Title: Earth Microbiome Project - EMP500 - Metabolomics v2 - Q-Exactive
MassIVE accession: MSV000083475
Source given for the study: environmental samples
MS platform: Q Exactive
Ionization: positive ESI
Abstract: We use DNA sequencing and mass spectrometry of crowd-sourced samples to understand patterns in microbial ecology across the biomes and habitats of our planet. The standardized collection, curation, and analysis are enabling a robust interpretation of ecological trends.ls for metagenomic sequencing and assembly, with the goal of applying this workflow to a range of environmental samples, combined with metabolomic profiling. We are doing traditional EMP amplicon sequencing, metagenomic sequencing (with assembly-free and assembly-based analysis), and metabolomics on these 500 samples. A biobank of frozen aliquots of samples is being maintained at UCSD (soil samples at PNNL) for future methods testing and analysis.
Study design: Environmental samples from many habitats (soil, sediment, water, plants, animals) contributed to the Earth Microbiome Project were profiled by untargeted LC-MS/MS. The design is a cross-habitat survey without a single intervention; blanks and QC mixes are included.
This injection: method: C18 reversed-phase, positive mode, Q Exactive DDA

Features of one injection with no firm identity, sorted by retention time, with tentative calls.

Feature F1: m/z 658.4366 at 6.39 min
strong (>30%): 93.055 [C3H9O3+] 75.044 [C3H7O2+] 57.034 [C3H5O+] 317.305 [C19H41O3+] 85.028 [C4H5O2+]
medium (5-30%): 71.086 [C5H11+] 57.070 [C4H9+] 145.049 [C6H9O4+] 85.101 [C6H13+] 127.039 [C6H7O3+] 97.028 [C5H5O2+] 299.295 [C19H39O2+]
weak (<5%): 163.060 [C6H11O5+] 109.028 [C6H5O2+]
Result: Ion formula probably C31H64NO13+.

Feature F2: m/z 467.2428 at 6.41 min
strong (>30%): 313.274 155.010 95.085 [C7H11+] 81.070 [C6H9+]
medium (5-30%): 57.070 [C4H9+] 149.096 [C10H13O+] 97.101 [C7H13+] 109.101 [C8H13+] 425.233 [C26H33O5+ loss of C2H2O] 71.086 [C5H11+] 107.086 [C8H11+] 83.086 [C6H11+] 85.101 [C6H13+] 67.054 [C5H7+]
Result: Likely formula C28H34O6 ([M+H]+, ion C28H35O6+). Likely class: Benzene and substituted derivatives. This scan alone may not settle the call.

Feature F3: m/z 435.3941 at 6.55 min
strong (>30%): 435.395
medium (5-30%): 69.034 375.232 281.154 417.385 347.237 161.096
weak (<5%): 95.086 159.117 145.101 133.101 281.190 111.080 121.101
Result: Low-mass fragments fit 159.117 C12H15+, 145.101 C11H13+, 133.101 C10H13+, 111.080 C7H11O+, 95.086 C7H11+, 69.034 C4H5O+.

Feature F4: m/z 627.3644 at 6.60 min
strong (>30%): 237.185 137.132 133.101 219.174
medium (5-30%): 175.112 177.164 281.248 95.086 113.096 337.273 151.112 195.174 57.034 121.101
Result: Low-mass fragments fit 151.112 C10H15O+, 137.132 C10H17+, 133.101 C10H13+, 113.096 C7H13O+, 95.086 C7H11+, 57.034 C3H5O+. Formula candidates: C33H56O9P+, score 0.23; C35H51N2O8+, score 0.18.

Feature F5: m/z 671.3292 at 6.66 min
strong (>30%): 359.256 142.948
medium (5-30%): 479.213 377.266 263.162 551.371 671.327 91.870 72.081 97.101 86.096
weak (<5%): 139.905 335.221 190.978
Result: Low-mass fragments fit 97.101 C7H13+, 86.096 C5H12N+, 72.081 C4H10N+.

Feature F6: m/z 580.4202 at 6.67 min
strong (>30%): 253.180 [C15H25O3+] 209.154 [C13H21O2+] 235.169 [C15H23O2+]
medium (5-30%): 271.190 [C15H27O4+] 217.159 [C15H21O+] 133.101 [C10H13+] 191.143 [C13H19O+] 175.112 [C12H15O+] 137.096 [C9H13O+] 193.159 [C13H21O+] 173.132 [C13H17+] 151.111 [C10H15O+] 153.127 [C10H17O+] 177.127 [C12H17O+]
Result: Ion formula probably C33H58NO7+.

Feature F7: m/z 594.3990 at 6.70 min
strong (>30%): 267.159 [C15H23O4+] 209.117 [C12H17O3+] 285.169 [C15H25O5+]
medium (5-30%): 249.148 [C15H21O3+] 231.138 [C15H19O2+] 151.112 [C10H15O+] 175.112 [C12H15O+] 111.044 [C6H7O2+] 203.143 [C14H19O+] 221.153 [C14H21O2+] 161.132 [C12H17+] 189.127 [C13H17O+] 133.101 [C10H13+] 367.247 [C21H35O5+]
Result: Likely formula C33H52O8 ([M+NH4]+, ion C33H56NO8+).
Possible structures for C33H55NO8 [M+H]+ (probability): Discodermolide, C=CC=CC(C)C(OC(N)=O)C(C)C(O)C(C)CC(C)=CC(C)C(O)C(C)C=CC(O)CC1OC(=O)C(C)C(O)C1C, p=0.10; none of these, p=0.90

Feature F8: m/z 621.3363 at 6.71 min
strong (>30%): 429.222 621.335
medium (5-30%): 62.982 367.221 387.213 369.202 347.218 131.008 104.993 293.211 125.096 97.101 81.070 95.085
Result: Low-mass fragments fit 125.096 C8H13O+, 97.101 C7H13+, 95.085 C7H11+, 81.070 C6H9+.

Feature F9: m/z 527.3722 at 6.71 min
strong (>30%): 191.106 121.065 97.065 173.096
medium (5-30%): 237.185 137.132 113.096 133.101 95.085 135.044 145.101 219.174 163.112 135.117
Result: Formula candidates: C33H51O5+, score 0.85. Under C33H51O5+: main product ions: 237.185 C15H25O2+, 219.174 C15H23O+, 191.106 C12H15O2+, 173.096 C12H13O+, 163.112 C11H15O+, 145.101 C11H13+, 137.132 C10H17+, 135.117 C10H15+, 135.044 C8H7O2+, 133.101 C10H13+, 121.065 C8H9O+, 113.096 C7H13O+, 97.065 C6H9O+, 95.085 C7H11+.

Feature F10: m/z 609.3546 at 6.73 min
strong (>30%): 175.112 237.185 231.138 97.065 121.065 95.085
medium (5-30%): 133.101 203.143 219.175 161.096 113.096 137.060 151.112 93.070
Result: Low-mass fragments fit 151.112 C10H15O+, 133.101 C10H13+, 121.065 C8H9O+, 113.096 C7H13O+, 97.065 C6H9O+, 95.085 C7H11+, 93.070 C7H9+. Formula candidates: C33H54O8P+, score 0.45.

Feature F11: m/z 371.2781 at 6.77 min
strong (>30%): 97.065 [C6H9O+]
medium (5-30%): 235.170 253.180 [C15H25O3+] 81.070 [C6H9+] 135.117 [C10H15+] 151.111 [C10H15O+] 107.086 [C8H11+] 95.085 [C7H11+] 109.101 [C8H13+] 217.158 93.070 [C7H9+] 121.101 57.034 [C3H5O+]
weak (<5%): 83.085 [C6H11+]
Result: Ion formula probably C21H39O5+. This ion alone may not settle the call.

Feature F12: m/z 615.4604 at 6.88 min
strong (>30%): 319.225 [C18H32NaO3+] 171.117 [C13H15+] 109.101 [C8H13+] 95.085 [C7H11+] 81.070 [C6H9+]
medium (5-30%): 135.117 [C10H15+] 123.117 [C9H15+] 149.133 [C11H17+] 121.101 107.086 [C8H11+] 82.073 96.089 122.105 147.117 [C11H15+]
Result: Ion formula probably C36H64NaO6+. This ion alone may not settle the call.

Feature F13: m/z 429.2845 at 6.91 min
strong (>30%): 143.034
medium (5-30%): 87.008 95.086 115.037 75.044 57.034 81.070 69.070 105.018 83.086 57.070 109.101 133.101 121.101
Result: Low-mass fragments fit 143.034 C6H7O4+, 133.101 C10H13+, 109.101 C8H13+, 105.018 C3H5O4+, 95.086 C7H11+, 87.008 C3H3O3+, 83.086 C6H11+, 81.070 C6H9+, 75.044 C3H7O2+, 69.070 C5H9+, 57.070 C4H9+, 57.034 C3H5O+.

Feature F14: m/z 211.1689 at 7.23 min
strong (>30%): 175.148 [C13H19+ loss of 2 H2O] 95.086 [C7H11+] 109.101 [C8H13+] 81.070 [C6H9+] 193.159 [C13H21O+ loss of H2O] 83.086 [C6H11+] 119.086 133.101 [C10H13+ loss of C3H10O2] 69.070 [C5H9+] 97.101 [C7H13+] 81.034 [C5H5O+] 151.148 [C11H19+ loss of C2H4O2] 55.055 [C4H7+]
medium (5-30%): 147.117 [C11H15+ loss of C2H8O2]
Result: Likely the lipid FA 13:1;O (C13H24O3, [M+H-H2O]+).

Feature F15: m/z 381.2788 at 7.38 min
strong (>30%): 147.080 [C10H11O+] 173.096 [C12H13O+] 81.070 [C6H9+] 95.086 [C7H11+] 145.101 [C11H13+] 133.101 [C10H13+] 159.117 [C12H15+] 121.065 [C8H9O+] 147.117 [C11H15+] 121.101 109.101 [C8H13+] 381.276 [C26H37O2+ (precursor)] 107.086 [C8H11+] 161.133 [C12H17+]
Result: Ion formula probably C26H37O2+. May be an in-source fragment.

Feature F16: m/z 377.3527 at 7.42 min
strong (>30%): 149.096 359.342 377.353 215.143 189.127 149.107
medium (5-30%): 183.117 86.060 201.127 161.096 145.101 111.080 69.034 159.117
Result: Mass differences fit H2O to 359.342. Low-mass fragments fit 159.117 C12H15+, 149.107 C9H13N2+, 149.096 C10H13O+, 145.101 C11H13+, 111.080 C7H11O+, 86.060 C4H8NO+, 69.034 C4H5O+.

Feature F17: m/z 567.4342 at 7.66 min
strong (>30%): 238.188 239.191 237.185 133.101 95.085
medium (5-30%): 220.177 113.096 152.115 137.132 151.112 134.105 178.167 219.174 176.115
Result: Low-mass fragments fit 151.112 C10H15O+, 137.132 C10H17+, 133.101 C10H13+, 113.096 C7H13O+, 95.085 C7H11+.

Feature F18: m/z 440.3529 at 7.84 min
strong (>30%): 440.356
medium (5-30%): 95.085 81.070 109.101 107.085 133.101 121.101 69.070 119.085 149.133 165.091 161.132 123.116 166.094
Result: Formula candidates: C29H46NO2+, score 0.67. Under C29H46NO2+: main product ions: 165.091 C10H13O2+, 161.132 C12H17+, 149.133 C11H17+, 133.101 C10H13+, 123.116 C9H15+, 119.085 C9H11+, 109.101 C8H13+, 107.085 C8H11+, 95.085 C7H11+, 81.070 C6H9+, 69.070 C5H9+.

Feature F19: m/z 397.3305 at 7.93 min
strong (>30%): 71.086 [C5H11+] 99.080 [C6H11O+]
medium (5-30%): 81.070 [C6H9+] 397.326 57.070 [C4H9+] 67.055 [C5H7+] 95.085 [C7H11+] 379.321 [C24H43O3+ loss of H2O] 123.117 [C9H15+] 141.127 [C9H17O+] 69.070 [C5H9+] 83.086 [C6H11+] 109.101 [C8H13+] 121.101
Result: Ion formula probably C24H45O4+. This scan alone may not settle the call.

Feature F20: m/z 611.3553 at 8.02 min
strong (>30%): 377.266 [C21H38NaO4+] 611.351 [C34H52NaO8+ (precursor)]
medium (5-30%): 238.189 237.185 [C15H25O2+] 95.085 [C7H11+] 239.191 134.104 133.101 [C10H13+] 69.070 [C5H9+] 97.101 [C7H13+] 152.115 151.111 [C10H15O+] 375.251 [C21H36NaO4+] 219.174 [C15H23O+]
Result: Ion formula probably C34H52NaO8+.

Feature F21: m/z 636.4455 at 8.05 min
strong (>30%): 237.185 [C15H25O2+] 378.269 133.101 [C10H13+] 219.174 [C15H23O+]
medium (5-30%): 377.266 151.112 [C10H15O+] 137.132 [C10H17+] 337.273 [C21H37O3+] 195.175 [C13H23O+] 319.263 [C21H35O2+] 113.096 [C7H13O+] 177.163 [C13H21+] 95.086 [C7H11+] 141.091 [C8H13O2+]
Result: Ion formula probably C36H62NO8+.

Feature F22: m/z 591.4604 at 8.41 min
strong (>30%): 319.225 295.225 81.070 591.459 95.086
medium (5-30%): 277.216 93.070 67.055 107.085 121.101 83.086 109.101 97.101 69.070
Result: Low-mass fragments fit 109.101 C8H13+, 107.085 C8H11+, 97.101 C7H13+, 95.086 C7H11+, 93.070 C7H9+, 83.086 C6H11+, 81.070 C6H9+, 69.070 C5H9+, 67.055 C5H7+.

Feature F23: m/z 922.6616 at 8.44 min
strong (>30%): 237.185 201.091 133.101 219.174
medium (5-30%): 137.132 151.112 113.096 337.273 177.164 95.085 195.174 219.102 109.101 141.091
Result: Low-mass fragments fit 151.112 C10H15O+, 141.091 C8H13O2+, 137.132 C10H17+, 133.101 C10H13+, 113.096 C7H13O+, 109.101 C8H13+, 95.085 C7H11+.

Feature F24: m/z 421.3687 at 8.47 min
strong (>30%): 123.044 [C7H7O2+]
medium (5-30%): 403.360 81.070 [C6H9+] 95.085 [C7H11+] 125.096 [C8H13O+] 71.086 [C5H11+] 109.101 [C8H13+] 57.070 [C4H9+] 97.101 [C7H13+] 121.101 67.055 [C5H7+] 69.070 [C5H9+] 83.086 [C6H11+] 107.085 [C8H11+]
Result: Ion formula probably C27H49O3+.
Possible structures for C27H48O3 [M+H]+ (probability): Cholestane-3,5,6-triol, CC(C)CCCC(C)C1CCC2C3CC(O)C4(O)CC(O)CCC4(C)C3CCC12C, p=0.46; none of these, p=0.54

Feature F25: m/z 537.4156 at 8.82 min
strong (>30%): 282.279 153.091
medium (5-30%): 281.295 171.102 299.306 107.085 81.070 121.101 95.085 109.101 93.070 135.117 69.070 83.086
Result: Low-mass fragments fit 171.102 C9H15O3+, 153.091 C9H13O2+, 135.117 C10H15+, 109.101 C8H13+, 107.085 C8H11+, 95.085 C7H11+, 93.070 C7H9+, 83.086 C6H11+, 81.070 C6H9+.

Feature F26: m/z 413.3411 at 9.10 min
strong (>30%): 413.341 [C28H45O2+ (precursor)] 301.141
medium (5-30%): 95.085 [C7H11+] 135.117 [C10H15+] 137.060 [C8H9O2+] 81.070 [C6H9+] 163.149 [C12H19+] 109.101 [C8H13+] 121.101 261.258 [C19H33+] 71.086 [C5H11+] 97.102 [C7H13+] 57.070 [C4H9+] 189.015
Result: Composition C28H45O2+; not identified further. Likely class: Steroids and steroid derivatives.

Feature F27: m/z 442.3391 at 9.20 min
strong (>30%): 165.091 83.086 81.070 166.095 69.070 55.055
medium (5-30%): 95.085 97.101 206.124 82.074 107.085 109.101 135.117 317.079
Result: Likely formula C29H44O3 ([M+H]+, ion C29H45O3+). Likely class: Prenol lipids. What was isolated is the M+1 isotope of that ion.

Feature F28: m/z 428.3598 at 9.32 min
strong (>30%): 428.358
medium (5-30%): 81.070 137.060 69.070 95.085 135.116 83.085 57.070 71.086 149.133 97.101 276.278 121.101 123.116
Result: Likely formula C29H46O2 ([M+H]+, ion C29H47O2+). What was isolated is the M+1 isotope of that ion.

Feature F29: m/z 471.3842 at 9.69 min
strong (>30%): 207.101 [C12H15O3+] 165.091 [C10H13O2+]
medium (5-30%): 205.122 [C13H17O2+] 247.132 [C15H19O3+] 147.080 [C10H11O+] 177.091 [C11H13O2+] 81.070 [C6H9+] 437.139 187.111 [C13H15O+] 191.107 [C12H15O2+]
weak (<5%): 245.149 422.324 106.089 97.102 [C7H13+]
Result: Likely formula C31H50O3 ([M+H]+, ion C31H51O3+). Likely class: Prenol lipids.
Possible structures for C31H50O3 [M+H]+ (probability): CCCCCCCCCCCCCC=CCC1(C)CCc2c(C)c(OC(C)=O)c(C)c(C)c2O1, p=0.10; CC(=O)Oc1c(C)c(C)c2c(c1C)CCC(C)(C=CCC(C)CCCC(C)CCCC(C)C)O2 (in silico), p=0.08; none of these, p=0.82
